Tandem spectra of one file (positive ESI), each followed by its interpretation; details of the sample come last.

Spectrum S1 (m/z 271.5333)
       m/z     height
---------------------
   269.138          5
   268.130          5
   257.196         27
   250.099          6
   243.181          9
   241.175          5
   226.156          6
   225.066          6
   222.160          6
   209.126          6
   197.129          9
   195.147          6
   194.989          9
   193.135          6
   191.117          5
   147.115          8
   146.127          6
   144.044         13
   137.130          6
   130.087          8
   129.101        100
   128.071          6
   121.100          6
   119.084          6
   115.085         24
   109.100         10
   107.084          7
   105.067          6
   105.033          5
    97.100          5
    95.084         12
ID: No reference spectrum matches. Formula: undetermined. Retention time: 6.3 min.

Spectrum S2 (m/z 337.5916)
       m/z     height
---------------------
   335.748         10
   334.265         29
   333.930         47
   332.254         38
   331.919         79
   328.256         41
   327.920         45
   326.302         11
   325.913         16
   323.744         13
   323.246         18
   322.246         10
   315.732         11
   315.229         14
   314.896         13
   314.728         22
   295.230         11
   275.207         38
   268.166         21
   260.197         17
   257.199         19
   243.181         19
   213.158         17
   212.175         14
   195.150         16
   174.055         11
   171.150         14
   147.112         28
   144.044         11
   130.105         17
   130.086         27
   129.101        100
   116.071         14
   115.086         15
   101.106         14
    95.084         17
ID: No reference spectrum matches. Formula: undetermined. Low-mass fragments fit 116.071 C5H10NO2+, 115.086 C5H11N2O+, 101.106 C5H13N2+. Retention time: 6.5 min.

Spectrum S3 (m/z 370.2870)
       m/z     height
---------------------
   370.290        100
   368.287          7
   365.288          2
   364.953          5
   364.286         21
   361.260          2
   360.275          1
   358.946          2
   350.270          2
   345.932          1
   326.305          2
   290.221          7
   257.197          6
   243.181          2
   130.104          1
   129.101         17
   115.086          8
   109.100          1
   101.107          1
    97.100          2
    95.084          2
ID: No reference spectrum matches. Formula: undetermined. Low-mass fragments fit 115.086 C5H11N2O+, 101.107 C5H13N2+, 97.100 C7H13+. Retention time: 6.5 min.

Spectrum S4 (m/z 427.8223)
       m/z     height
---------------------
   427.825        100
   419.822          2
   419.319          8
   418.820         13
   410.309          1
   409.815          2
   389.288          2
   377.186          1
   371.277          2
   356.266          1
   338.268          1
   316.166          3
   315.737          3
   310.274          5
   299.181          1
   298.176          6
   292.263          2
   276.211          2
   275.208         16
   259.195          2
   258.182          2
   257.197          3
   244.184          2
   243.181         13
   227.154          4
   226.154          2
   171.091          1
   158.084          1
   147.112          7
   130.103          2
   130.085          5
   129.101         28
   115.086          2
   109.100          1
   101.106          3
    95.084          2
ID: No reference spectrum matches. Formula: undetermined. Low-mass fragments fit 115.086 C5H11N2O+, 101.106 C5H13N2+. Retention time: 6.3 min.

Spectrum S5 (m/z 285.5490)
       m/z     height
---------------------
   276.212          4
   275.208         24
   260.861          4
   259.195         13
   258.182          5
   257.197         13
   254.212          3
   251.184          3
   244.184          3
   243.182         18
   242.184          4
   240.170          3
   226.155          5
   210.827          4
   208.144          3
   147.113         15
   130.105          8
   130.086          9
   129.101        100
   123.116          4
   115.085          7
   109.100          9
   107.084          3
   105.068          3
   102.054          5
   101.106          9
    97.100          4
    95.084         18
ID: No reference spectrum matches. Formula: undetermined. Retention time: 6.3 min.

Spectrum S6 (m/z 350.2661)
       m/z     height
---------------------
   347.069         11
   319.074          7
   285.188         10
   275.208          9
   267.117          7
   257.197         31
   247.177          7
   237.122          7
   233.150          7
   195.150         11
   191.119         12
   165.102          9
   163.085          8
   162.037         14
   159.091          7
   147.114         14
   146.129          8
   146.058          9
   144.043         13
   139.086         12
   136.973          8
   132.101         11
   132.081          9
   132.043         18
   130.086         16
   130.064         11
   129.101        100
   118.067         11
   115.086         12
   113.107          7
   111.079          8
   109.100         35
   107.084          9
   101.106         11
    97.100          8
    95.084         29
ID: Composition C21H36NO3+; not identified further. This scan alone may not settle the call. Much of the strong signal is not assigned to this ion. Retention time: 6.5 min.

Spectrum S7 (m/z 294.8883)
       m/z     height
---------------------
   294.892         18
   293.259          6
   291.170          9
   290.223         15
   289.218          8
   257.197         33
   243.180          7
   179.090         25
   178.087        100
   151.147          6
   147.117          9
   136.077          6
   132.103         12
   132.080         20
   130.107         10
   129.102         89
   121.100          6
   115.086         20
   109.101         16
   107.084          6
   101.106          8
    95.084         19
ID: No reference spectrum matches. Formula: undetermined. Retention time: 6.4 min.

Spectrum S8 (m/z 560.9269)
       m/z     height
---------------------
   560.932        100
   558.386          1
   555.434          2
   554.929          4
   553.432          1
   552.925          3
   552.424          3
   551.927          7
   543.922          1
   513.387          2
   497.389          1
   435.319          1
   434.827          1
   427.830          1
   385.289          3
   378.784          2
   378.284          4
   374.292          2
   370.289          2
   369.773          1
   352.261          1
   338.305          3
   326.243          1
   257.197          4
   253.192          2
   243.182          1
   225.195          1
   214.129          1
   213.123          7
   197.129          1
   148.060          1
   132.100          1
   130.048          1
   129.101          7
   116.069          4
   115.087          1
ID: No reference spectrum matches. Formula: undetermined. Low-mass fragments fit 116.069 C5H10NO2+, 115.087 C5H11N2O+. Retention time: 6.4 min.

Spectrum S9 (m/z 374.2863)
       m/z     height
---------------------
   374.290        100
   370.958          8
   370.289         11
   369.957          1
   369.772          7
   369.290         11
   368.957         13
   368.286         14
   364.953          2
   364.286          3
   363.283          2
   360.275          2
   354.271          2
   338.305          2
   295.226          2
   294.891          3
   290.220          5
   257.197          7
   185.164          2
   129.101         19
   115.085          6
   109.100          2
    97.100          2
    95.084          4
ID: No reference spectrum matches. Formula: undetermined. Low-mass fragments fit 115.085 C5H11N2O+, 97.100 C7H13+. Retention time: 6.4 min.

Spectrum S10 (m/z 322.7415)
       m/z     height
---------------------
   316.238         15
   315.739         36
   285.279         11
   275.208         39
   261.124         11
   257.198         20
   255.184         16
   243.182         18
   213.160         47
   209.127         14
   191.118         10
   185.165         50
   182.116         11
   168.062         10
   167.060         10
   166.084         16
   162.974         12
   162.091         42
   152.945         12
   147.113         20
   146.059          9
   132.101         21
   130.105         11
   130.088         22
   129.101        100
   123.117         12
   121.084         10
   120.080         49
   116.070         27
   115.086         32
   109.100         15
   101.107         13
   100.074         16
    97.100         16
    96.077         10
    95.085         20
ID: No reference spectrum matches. Formula: undetermined. Low-mass fragments fit 116.070 C5H10NO2+, 115.086 C5H11N2O+, 101.107 C5H13N2+, 97.100 C7H13+. Retention time: 6.2 min.

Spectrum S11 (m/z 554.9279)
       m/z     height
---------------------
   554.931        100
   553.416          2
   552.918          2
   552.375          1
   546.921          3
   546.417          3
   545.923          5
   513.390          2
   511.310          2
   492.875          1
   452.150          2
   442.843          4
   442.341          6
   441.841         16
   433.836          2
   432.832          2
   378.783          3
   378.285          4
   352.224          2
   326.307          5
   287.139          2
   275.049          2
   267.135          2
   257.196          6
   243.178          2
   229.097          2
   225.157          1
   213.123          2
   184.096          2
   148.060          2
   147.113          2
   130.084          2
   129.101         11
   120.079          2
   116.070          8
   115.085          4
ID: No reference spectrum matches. Formula: undetermined. Low-mass fragments fit 116.070 C5H10NO2+, 115.085 C5H11N2O+. Retention time: 6.5 min.

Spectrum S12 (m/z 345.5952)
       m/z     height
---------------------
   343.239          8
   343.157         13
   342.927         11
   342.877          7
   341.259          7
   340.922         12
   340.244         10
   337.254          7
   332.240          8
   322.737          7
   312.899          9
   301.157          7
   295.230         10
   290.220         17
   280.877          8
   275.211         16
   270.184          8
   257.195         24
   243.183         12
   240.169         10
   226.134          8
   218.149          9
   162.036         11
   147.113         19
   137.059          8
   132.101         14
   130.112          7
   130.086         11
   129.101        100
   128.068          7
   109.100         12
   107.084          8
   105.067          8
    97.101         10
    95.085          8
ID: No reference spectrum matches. Formula: undetermined. Low-mass fragments fit 97.101 C7H13+, 95.085 C7H11+. Retention time: 6.5 min.

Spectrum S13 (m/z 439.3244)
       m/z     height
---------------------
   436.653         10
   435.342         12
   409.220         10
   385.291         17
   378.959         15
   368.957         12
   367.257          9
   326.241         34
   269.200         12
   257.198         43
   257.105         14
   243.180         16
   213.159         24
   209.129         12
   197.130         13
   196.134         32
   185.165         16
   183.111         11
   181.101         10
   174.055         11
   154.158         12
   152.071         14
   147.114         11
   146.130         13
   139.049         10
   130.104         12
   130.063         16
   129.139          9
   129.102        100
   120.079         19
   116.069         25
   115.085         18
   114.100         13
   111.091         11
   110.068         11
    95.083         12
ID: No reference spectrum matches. Formula: undetermined. Mass differences fit 3 H2O to 385.291. Low-mass fragments fit 154.158 C10H20N+, 129.139 C7H17N2+, 116.069 C5H10NO2+, 115.085 C5H11N2O+, 114.100 C5H12N3+. Retention time: 6.3 min.

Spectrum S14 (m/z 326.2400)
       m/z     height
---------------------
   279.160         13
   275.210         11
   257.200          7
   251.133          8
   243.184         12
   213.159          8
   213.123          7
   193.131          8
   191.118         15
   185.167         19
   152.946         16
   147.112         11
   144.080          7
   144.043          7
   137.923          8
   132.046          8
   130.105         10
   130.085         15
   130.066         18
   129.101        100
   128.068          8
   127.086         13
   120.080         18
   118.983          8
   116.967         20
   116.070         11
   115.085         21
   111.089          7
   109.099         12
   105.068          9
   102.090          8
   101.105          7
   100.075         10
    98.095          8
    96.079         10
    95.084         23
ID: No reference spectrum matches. Candidate ion formulas, none certain: C17H32N3O3+ 0.14. Low-mass fragments fit 116.070 C5H10NO2+, 115.085 C5H11N2O+, 101.105 C5H13N2+, 98.095 C6H12N+. Retention time: 6.3 min.

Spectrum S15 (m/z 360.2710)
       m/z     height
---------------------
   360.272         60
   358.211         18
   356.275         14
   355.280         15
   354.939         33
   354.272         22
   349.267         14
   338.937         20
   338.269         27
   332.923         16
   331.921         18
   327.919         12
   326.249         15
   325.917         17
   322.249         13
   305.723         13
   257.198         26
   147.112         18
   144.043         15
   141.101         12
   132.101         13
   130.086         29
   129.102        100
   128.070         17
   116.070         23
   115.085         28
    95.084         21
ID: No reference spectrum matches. Formula: undetermined. Low-mass fragments fit 116.070 C5H10NO2+, 115.085 C5H11N2O+. Retention time: 6.4 min.

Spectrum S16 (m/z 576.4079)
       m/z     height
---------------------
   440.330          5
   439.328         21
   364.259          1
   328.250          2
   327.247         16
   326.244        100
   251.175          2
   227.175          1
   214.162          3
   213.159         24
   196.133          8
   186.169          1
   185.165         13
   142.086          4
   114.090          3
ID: Likely formula C31H53N5O5 ([M+H]+, ion C31H54N5O5+). Likely class: Carboxylic acids and derivatives. Retention time: 6.3 min.
Chance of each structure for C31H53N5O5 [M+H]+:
CNC(C(=O)NC(C(=O)N(C)C(C(=O)N(C)C(C(=O)NCCc1ccc(O)cc1)C(C)C)C(C)C)C(C)C)C(C)C, p=0.22
CNC(C(=O)NC(C(=O)N(C)C(C(=O)N(C)C(C(=O)NCCc1ccccc1O)C(C)C)C(C)C)C(C)C)C(C)C (in silico), p=0.06
other, p=0.72

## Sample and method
Species: Photorhabdus or Xenorhabdus
Acquired on: impact
Preparation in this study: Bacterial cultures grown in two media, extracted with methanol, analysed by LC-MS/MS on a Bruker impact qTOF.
Study design: A screen of 114 Photorhabdus and Xenorhabdus strains from Thailand, each extracted with methanol after growth in two different media. The aim is to profile the secondary metabolites of the strains.
This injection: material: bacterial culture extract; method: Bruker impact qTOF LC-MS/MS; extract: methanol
Title: PhotoXeno Thai screen
